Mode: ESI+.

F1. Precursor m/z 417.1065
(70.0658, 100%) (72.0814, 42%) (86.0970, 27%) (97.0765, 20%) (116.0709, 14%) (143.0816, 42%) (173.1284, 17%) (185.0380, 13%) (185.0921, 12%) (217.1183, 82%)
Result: Tentatively O-Carbamoyl-deacetylcephalosporin C, NC(=O)OCC1=C(C(=O)O)N2C(=O)C(NC(=O)CCCC(N)C(=O)O)C2SC1 (C15H20N4O8S, [M+H]+). This scan alone may not settle the call. It comes off at 7.5 min.
Chance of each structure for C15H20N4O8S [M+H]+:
O-Carbamoyl-deacetylcephalosporin C, NC(=O)OCC1=C(C(=O)O)N2C(=O)C(NC(=O)CCCC(N)C(=O)O)C2SC1, p=0.68
none of these, p=0.32
Assigned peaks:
70.0658 C4H8N+
72.0814 C4H10N+
86.0970 C5H12N+
97.0765 C5H9N2+
116.0709 C5H10NO2+
143.0816 C6H11N2O2+
173.1284 C8H17N2O2+
185.0921 C8H13N2O3+
217.1183 C9H17N2O4+

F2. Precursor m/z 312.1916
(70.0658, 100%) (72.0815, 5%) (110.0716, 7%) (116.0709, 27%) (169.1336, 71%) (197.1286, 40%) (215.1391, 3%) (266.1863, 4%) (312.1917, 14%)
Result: Tentatively Pro-Val-Pro, CC(C)C(NC(=O)C1CCCN1)C(=O)N1CCCC1C(=O)O or a related isomer (C15H25N3O4, [M+H]+). Likely class: Carboxylic acids and derivatives. It comes off at 7.1 min.
Chance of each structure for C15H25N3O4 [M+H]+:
Pro-Val-Pro, CC(C)C(NC(=O)C1CCCN1)C(=O)N1CCCC1C(=O)O, p=0.63
Val-pro-pro, CC(C)C(N)C(=O)N1CCCC1C(=O)N1CCCC1C(=O)O, p=0.06
none of these, p=0.31
Assigned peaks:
70.0658 C4H8N+
72.0815 C4H10N+
110.0716 C5H8N3+
116.0709 C5H10NO2+
169.1336 C9H17N2O+
197.1286 C10H17N2O2+
266.1863 C14H24N3O2+ (CH2O2 lost)
312.1917 C15H26N3O4+ precursor

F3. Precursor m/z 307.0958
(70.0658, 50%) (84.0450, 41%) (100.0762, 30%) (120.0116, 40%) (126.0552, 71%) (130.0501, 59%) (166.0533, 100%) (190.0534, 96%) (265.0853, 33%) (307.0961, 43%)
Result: Likely formula C11H18N2O6S ([M+H]+, ion C11H19N2O6S+). Likely class: Carboxylic acids and derivatives. It comes off at 7.2 min.
Assigned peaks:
70.0658 C4H8N+
84.0450 C4H6NO+
100.0762 C5H10NO+
120.0116 C3H6NO2S+
126.0552 C6H8NO2+
130.0501 C5H8NO3+
166.0533 C5H12NO3S+
190.0534 C7H12NO3S+
265.0853 C9H17N2O5S+ (C2H2O lost)
307.0961 C11H19N2O6S+ precursor

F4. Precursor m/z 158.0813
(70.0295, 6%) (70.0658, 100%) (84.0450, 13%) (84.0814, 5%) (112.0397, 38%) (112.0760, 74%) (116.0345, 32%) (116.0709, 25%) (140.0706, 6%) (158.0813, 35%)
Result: [M+H]+ of C7H11NO3, probably N-acetylproline, CC(=O)N1CCCC1C(=O)O. Likely class: Carboxylic acids and derivatives. It comes off at 7.3 min.
Chance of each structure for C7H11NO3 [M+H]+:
N-acetylproline, CC(=O)N1CCCC1C(=O)O, p=0.78
none of these, p=0.22
Assigned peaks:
70.0295 C3H4NO+ (C4H8O2 lost)
70.0658 C4H8N+ pyrrolinium (proline/pyrrolidine immonium)
84.0450 C4H6NO+ (C3H6O2 lost)
84.0814 C5H10N+ (C2H2O3 lost)
112.0397 C5H6NO2+ (C2H6O lost)
112.0760 C6H10NO+ (CH2O2 lost)
116.0345 C4H6NO3+ (C3H6 lost)
116.0709 C5H10NO2+ (C2H2O lost)
140.0706 C7H10NO2+ (H2O lost)
158.0813 C7H12NO3+ precursor

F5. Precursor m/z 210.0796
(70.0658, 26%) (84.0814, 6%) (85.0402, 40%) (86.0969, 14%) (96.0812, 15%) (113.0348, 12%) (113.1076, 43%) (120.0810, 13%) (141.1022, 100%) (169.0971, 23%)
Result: Tentative composition C7H16NO4S+. This scan alone may not settle the call. Some main peaks are unassigned, so the spectrum may be mixed. It comes off at 7.2 min.

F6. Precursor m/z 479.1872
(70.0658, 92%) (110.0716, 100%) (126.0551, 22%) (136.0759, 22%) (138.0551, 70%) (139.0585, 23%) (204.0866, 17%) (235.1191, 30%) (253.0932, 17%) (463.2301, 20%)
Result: Likely formula C19H30N2O12 ([M+H]+, ion C19H31N2O12+). It comes off at 7.4 min.
Assigned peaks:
70.0658 C4H8N+
126.0551 C6H8NO2+
136.0759 C8H10NO+
138.0551 C7H8NO2+
204.0866 C8H14NO5+

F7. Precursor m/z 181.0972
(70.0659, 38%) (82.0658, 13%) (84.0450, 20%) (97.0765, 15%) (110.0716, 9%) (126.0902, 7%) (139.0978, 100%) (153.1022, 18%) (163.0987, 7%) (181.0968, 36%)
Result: The ion is C9H13N2O2+. This scan alone may not settle the call. It comes off at 7.2 min.
Assigned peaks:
70.0659 C4H8N+
82.0658 C5H8N+ (C4H5NO2 lost)
84.0450 C4H6NO+ (C5H7NO lost)
97.0765 C5H9N2+ (C4H4O2 lost)
153.1022 C8H13N2O+ (CO lost)
181.0968 C9H13N2O2+ precursor

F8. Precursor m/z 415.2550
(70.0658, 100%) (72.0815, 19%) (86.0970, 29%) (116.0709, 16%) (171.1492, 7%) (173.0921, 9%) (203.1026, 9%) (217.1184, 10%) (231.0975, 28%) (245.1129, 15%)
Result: Likely formula C19H34N4O6 ([M+H]+, ion C19H35N4O6+). It comes off at 7.5 min.
Assigned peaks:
70.0658 C4H8N+
72.0815 C4H10N+
86.0970 C5H12N+
116.0709 C5H10NO2+
171.1492 C9H19N2O+
173.0921 C7H13N2O3+
203.1026 C8H15N2O4+
217.1184 C9H17N2O4+
231.0975 C9H15N2O5+
245.1129 C10H17N2O5+

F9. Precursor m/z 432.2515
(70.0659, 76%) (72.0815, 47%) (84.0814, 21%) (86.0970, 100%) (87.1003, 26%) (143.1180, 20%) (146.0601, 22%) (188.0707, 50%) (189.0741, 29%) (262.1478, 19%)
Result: Fragments with one fitting formula: 143.1180 C7H15N2O+, 86.0970 C5H12N+, 84.0814 C5H10N+. No confident formula. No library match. It comes off at 7.6 min.

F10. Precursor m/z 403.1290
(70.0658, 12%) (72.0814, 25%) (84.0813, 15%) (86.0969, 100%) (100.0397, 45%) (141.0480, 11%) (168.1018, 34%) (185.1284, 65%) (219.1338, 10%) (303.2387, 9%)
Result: Fragments with one fitting formula: 100.0397 C4H6NO2+, 86.0969 C5H12N+, 84.0813 C5H10N+. No confident formula. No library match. It comes off at 7.4 min.

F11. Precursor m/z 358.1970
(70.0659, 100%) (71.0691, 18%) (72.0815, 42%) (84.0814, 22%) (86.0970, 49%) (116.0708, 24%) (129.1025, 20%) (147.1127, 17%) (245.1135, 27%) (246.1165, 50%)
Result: Tentatively Ile-Pro-Glu, CCC(C)C(N)C(=O)N1CCCC1C(=O)NC(CCC(=O)O)C(=O)O or a related isomer (C16H27N3O6, [M+H]+). It comes off at 7.1 min.
Chance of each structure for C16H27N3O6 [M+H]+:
Ile-Pro-Glu, CCC(C)C(N)C(=O)N1CCCC1C(=O)NC(CCC(=O)O)C(=O)O, p=0.08
Leu-Pro-Glu, CC(C)CC(N)C(=O)N1CCCC1C(=O)NC(CCC(=O)O)C(=O)O, p=0.04
none of these, p=0.88
Assigned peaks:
70.0659 C4H8N+
72.0815 C4H10N+
84.0814 C5H10N+
86.0970 C5H12N+
116.0708 C5H10NO2+
129.1025 C6H13N2O+
147.1127 C6H15N2O2+
245.1135 C10H17N2O5+

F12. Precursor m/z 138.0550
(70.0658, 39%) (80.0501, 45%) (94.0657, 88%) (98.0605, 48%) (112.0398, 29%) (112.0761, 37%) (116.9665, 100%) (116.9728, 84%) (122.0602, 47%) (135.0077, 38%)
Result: The ion is C7H8NO2+. May be an in-source fragment. Some main peaks are unassigned, so the spectrum may be mixed. It comes off at 7.2 min.

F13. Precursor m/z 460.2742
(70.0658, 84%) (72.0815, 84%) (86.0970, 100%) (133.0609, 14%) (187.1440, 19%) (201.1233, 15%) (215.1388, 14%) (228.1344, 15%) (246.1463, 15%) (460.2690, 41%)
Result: Fragments with one fitting formula: 86.0970 C5H12N+. No confident formula. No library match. It comes off at 7.6 min.

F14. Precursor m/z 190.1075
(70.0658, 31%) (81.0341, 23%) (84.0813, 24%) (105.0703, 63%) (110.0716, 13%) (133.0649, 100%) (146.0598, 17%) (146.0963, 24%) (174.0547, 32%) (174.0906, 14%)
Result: The ion is C8H16NO4+. This scan alone may not settle the call. Some main peaks are unassigned, so the spectrum may be mixed. It comes off at 7.3 min.

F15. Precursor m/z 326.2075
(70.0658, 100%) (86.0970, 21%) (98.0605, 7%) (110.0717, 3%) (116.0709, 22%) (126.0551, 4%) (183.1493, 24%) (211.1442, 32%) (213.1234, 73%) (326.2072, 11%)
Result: Tentatively Ile-Pro-Pro, CCC(C)C(N)C(=O)N1CCCC1C(=O)N1CCCC1C(=O)O or a related isomer (C16H27N3O4, [M+H]+). It comes off at 7.1 min.
Chance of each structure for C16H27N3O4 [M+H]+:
Ile-Pro-Pro, CCC(C)C(N)C(=O)N1CCCC1C(=O)N1CCCC1C(=O)O, p=0.57
Leu-Pro-Pro, CC(C)CC(N)C(=O)N1CCCC1C(=O)N1CCCC1C(=O)O, p=0.13
none of these, p=0.30
Assigned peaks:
70.0658 C4H8N+
86.0970 C5H12N+
98.0605 C5H8NO+
116.0709 C5H10NO2+
126.0551 C6H8NO2+
183.1493 C10H19N2O+
211.1442 C11H19N2O2+
213.1234 C10H17N2O3+
326.2072 C16H28N3O4+ precursor

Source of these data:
Organism: Streptomyces clavuligerus
Instrument: Q Exactive
Study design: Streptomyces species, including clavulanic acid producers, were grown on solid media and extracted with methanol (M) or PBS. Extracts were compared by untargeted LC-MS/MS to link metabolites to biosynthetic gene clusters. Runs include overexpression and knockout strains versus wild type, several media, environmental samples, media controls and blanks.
Run details: extract: methanol; genotype: nocE overexpression
Data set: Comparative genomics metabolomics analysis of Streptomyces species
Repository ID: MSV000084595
